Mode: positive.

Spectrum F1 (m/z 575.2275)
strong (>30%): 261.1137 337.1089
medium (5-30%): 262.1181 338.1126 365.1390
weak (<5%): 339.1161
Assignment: Tentative composition C31H36NaO9+. RT = 6.3 min.
Peak assignments: 261.1137 C15H17O4+

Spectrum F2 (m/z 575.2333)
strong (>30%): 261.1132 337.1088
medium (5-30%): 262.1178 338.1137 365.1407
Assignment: Tentative composition C31H36NaO9+. This scan alone may not settle the call. RT = 6.4 min

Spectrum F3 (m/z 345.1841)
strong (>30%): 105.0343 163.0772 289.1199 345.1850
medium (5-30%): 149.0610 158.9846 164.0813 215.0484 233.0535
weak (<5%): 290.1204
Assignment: Tentative composition C15H31NaO5P+. This scan alone may not settle the call. RT = 6.4 min.
Possible structures for C15H31O5P [M+Na]+ (probability): butyl 3-dibutoxyphosphorylpropanoate, CCCCOC(=O)CCP(=O)(OCCCC)OCCCC 0.29 | butyl 2-dibutoxyphosphorylpropanoate, CCCCOC(=O)C(C)P(=O)(OCCCC)OCCCC 0.04 | not listed 0.67
Peak assignments: 105.0343 C7H5O+ | 149.0610 C9H9O2+ loss of C6H22NaO3P | 163.0772 C10H11O2+ loss of C5H20NaO3P | 233.0535 C7H15NaO5P+ loss of C8H16 | 289.1199 C11H23NaO5P+ loss of C4H8

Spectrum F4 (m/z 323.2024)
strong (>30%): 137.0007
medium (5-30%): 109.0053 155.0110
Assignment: Tentative composition C15H32O5P+. This scan alone may not settle the call. RT = 6.5 min.
Possible structures for C15H31O5P [M+H]+ (probability): butyl 3-dibutoxyphosphorylpropanoate, CCCCOC(=O)CCP(=O)(OCCCC)OCCCC 0.31 | not listed 0.69
Peak assignments: 109.0053 C2H6O3P+ | 137.0007 C3H6O4P+ loss of C12H26O | 155.0110 C3H8O5P+ loss of C12H24

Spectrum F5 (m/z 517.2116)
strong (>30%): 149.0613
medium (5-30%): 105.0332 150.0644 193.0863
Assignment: Tentative composition C27H33O10+. RT = 6.5 min.
Peak assignments: 105.0332 C7H5O+ | 149.0613 C9H9O2+ | 193.0863 C11H13O3+

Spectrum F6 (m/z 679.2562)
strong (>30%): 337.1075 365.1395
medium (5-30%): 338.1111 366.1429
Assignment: Tentative composition C38H40NaO10+. This ion alone may not settle the call. RT = 6.6 min

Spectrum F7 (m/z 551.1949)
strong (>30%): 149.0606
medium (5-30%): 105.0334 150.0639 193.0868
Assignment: Tentative composition C30H31O10+. This scan alone may not settle the call. RT = 6.7 min.
Peak assignments: 105.0334 C7H5O+ | 149.0606 C9H9O2+ | 193.0868 C11H13O3+

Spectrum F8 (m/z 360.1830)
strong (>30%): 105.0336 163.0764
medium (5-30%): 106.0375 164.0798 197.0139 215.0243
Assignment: Tentatively Di(propylene glycol) dibenzoate, CC(COCC(C)OC(=O)c1ccccc1)OC(=O)c1ccccc1 (C20H22O5, [M+NH4]+). Likely class: Benzene and substituted derivatives. RT = 6.7 min.
Possible structures for C20H22O5 [M+NH4]+ (probability): Di(propylene glycol) dibenzoate, CC(COCC(C)OC(=O)c1ccccc1)OC(=O)c1ccccc1 0.62 | 2-(2-benzoyloxypropoxy)propyl benzoate, CC(COC(=O)c1ccccc1)OCC(C)OC(=O)c1ccccc1 0.14 | 2-(1-benzoyloxypropan-2-yloxy)propyl benzoate, CC(COC(=O)c1ccccc1)OC(C)COC(=O)c1ccccc1 0.06 | 3-(3-benzoyloxypropoxy)propyl benzoate, O=C(OCCCOCCCOC(=O)c1ccccc1)c1ccccc1 0.04 | not listed 0.14
Peak assignments: 105.0336 C7H5O+ | 163.0764 C10H11O2+ loss of C10H15NO3

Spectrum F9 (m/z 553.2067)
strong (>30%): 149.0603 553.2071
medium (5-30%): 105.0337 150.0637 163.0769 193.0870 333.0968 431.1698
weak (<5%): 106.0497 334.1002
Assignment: C28H34NaO10+; most likely C28H34O10 as [M+Na]+. No structure assigned. RT = 6.8 min.
Possible structures for C28H34O10 [M+Na]+ (probability): bis[2-(2-benzoyloxyethoxy)ethyl] hexanedioate, O=C(CCCCC(=O)OCCOCCOC(=O)c1ccccc1)OCCOCCOC(=O)c1ccccc1 0.30 | not listed 0.70
Peak assignments: 105.0337 C7H5O+ | 149.0603 C9H9O2+ | 163.0769 C10H11O2+ | 193.0870 C11H13O3+ | 553.2071 C28H34NaO10+ (precursor)

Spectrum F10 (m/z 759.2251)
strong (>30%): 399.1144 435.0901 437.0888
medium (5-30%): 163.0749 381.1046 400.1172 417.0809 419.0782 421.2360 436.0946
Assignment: Tentative formulas, best first: C40H39O15+ (score 0.09, explains 97%). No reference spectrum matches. RT = 6.8 min

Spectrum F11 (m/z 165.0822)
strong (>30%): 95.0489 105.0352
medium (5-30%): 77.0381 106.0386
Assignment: Tentative composition C10H11O2+. What was isolated is the M+2 isotope of that ion. RT = 6.8 min

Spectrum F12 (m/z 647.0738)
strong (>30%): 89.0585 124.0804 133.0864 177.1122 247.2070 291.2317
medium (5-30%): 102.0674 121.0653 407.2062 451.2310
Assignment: Low-mass fragments fit 89.0585 C4H9O2+. Formula: undetermined. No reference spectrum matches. RT = 6.8 min

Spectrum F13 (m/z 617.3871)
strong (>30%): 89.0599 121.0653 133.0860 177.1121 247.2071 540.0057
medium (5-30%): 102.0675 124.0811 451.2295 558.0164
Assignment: Low-mass fragments fit 89.0599 C4H9O2+. Formula: undetermined. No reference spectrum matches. RT = 6.8 min

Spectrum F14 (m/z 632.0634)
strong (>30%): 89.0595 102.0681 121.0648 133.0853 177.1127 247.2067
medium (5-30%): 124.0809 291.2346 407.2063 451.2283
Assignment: Low-mass fragments fit 89.0595 C4H9O2+. Formula: undetermined. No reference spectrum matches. RT = 6.9 min

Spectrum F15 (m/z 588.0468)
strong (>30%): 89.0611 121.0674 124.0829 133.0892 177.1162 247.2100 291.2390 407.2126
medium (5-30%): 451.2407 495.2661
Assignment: Low-mass fragments fit 89.0611 C4H9O2+. Formula: undetermined. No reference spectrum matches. RT = 6.9 min

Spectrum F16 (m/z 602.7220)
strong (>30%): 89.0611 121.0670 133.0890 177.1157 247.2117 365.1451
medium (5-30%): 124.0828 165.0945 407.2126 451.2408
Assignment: Low-mass fragments fit 89.0611 C4H9O2+. Formula: undetermined. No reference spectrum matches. RT = 6.9 min

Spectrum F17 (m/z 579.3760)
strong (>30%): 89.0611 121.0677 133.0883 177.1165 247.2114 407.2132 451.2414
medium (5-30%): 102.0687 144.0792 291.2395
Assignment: Low-mass fragments fit 89.0611 C4H9O2+. Formula: undetermined. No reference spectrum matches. RT = 6.9 min

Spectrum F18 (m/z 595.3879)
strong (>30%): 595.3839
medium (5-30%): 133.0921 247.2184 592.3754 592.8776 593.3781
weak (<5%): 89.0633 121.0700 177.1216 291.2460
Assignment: Tentative composition C31H56NaO9+. This scan alone may not settle the call. RT = 7.0 min

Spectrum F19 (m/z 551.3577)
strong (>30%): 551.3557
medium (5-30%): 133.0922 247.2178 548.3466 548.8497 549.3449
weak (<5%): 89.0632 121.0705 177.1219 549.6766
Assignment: Tentative composition C29H52NaO8+. This ion alone may not settle the call. RT = 7.0 min

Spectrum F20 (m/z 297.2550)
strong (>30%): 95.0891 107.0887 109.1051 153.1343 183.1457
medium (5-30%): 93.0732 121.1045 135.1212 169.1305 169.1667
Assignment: Formula: undetermined. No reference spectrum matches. RT = 7.1 min

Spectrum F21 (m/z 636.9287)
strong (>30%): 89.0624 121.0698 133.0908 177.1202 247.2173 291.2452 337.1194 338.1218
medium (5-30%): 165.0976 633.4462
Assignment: Formula: undetermined. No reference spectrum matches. RT = 7.1 min

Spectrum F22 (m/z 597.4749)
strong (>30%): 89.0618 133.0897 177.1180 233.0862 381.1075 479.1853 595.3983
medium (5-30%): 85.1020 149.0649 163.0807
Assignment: Low-mass fragments fit 89.0618 C4H9O2+, 85.1020 C6H13+. Formula: undetermined. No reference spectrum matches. RT = 7.3 min

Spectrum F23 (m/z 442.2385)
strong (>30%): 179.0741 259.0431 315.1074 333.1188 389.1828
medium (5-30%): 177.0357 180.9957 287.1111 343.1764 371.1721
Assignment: Tentative formulas, best first: C26H36NO3S+ (score 0.12, explains 86%). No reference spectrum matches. RT = 7.5 min

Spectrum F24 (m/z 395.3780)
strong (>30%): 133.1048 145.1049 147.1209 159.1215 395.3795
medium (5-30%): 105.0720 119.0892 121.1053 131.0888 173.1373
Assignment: Formula: undetermined. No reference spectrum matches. RT = 7.7 min

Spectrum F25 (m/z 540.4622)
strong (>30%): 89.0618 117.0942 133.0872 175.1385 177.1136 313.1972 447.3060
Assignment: Tentative composition C32H62NO5+. RT = 7.9 min.
Possible structures for C32H58O5 [M+NH4]+ (probability): 2-[2-[2-[2-(4-octadecylphenoxy)ethoxy]ethoxy]ethoxy]ethanol, CCCCCCCCCCCCCCCCCCc1ccc(OCCOCCOCCOCCO)cc1 0.14 | not listed 0.86

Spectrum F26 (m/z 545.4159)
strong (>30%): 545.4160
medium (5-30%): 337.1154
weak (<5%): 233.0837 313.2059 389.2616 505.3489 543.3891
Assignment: Tentative composition C32H58NaO5+. This ion alone may not settle the call. RT = 8.0 min

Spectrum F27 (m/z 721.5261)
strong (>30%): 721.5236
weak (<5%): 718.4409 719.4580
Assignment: Tentative composition C40H74NaO9+. This ion alone may not settle the call. RT = 8.0 min

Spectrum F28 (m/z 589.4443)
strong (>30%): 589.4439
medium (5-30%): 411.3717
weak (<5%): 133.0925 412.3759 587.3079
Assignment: Tentative formulas, best first: C31H61N2O8+ (score 0.11, explains 67%). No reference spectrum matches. RT = 8.0 min

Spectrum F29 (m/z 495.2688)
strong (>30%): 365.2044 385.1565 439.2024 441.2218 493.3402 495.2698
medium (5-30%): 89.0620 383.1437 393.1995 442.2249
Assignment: C30H40O4P+; most likely C30H39O4P as [M+H]+. No structure assigned. This scan alone may not settle the call. RT = 8.1 min.
Possible structures for C30H39O4P [M+H]+ (probability): tris(4-tert-butylphenyl) phosphate, CC(C)(C)c1ccc(OP(=O)(Oc2ccc(C(C)(C)C)cc2)Oc2ccc(C(C)(C)C)cc2)cc1 0.33 | tris[4-(2-methylpropyl)phenyl] phosphate, CC(C)Cc1ccc(OP(=O)(Oc2ccc(CC(C)C)cc2)Oc2ccc(CC(C)C)cc2)cc1 0.10 | not listed 0.57
Peak assignments: 383.1437 C22H24O4P+ loss of C8H16 | 385.1565 C22H26O4P+ loss of C8H14 | 439.2024 C26H32O4P+ loss of C4H8 | 441.2218 C26H34O4P+ loss of C4H6 | 495.2698 C30H40O4P+ (precursor)

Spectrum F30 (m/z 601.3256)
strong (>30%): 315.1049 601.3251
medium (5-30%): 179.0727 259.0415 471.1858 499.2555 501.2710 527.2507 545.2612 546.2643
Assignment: Mass differences fit C4H8 to 545.2612. Tentative formulas, best first: C30H49O12+ (score 0.16, explains 98%). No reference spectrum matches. RT = 8.2 min

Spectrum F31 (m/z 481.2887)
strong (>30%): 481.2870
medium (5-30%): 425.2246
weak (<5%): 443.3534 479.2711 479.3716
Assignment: Tentative composition C32H37N2O2+. This scan alone may not settle the call. RT = 8.2 min

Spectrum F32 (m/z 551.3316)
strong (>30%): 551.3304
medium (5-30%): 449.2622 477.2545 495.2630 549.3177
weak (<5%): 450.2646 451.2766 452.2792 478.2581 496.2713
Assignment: Tentative composition C33H44FN2O4+. This scan alone may not settle the call. RT = 8.4 min.
Possible structures for C33H43FN2O4 [M+H]+ (probability): Cc1nc2c(cc(C3CCC(C)(C)CC3)n2C)c(-c2cc(F)c3c(c2C)CCCO3)c1C(OC(C)(C)C)C(=O)O 0.27 | not listed 0.73
Peak assignments: 477.2545 C29H34FN2O3+ loss of C4H10O | 495.2630 C29H36FN2O4+ loss of C4H8 | 551.3304 C33H44FN2O4+ (precursor)

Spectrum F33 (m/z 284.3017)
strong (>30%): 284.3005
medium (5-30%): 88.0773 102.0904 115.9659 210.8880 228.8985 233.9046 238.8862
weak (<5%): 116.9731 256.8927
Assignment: Reads as inorganic or metal-containing ion. This scan alone may not settle the call. RT = 8.5 min

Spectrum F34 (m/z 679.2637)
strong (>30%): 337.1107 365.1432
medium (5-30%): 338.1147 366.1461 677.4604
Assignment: Tentative formulas, best first: C33H43O15+ (score 0.21, explains 83%). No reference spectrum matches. RT = 8.7 min

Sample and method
Species: Homo sapiens
Instrument: maXis
Preparation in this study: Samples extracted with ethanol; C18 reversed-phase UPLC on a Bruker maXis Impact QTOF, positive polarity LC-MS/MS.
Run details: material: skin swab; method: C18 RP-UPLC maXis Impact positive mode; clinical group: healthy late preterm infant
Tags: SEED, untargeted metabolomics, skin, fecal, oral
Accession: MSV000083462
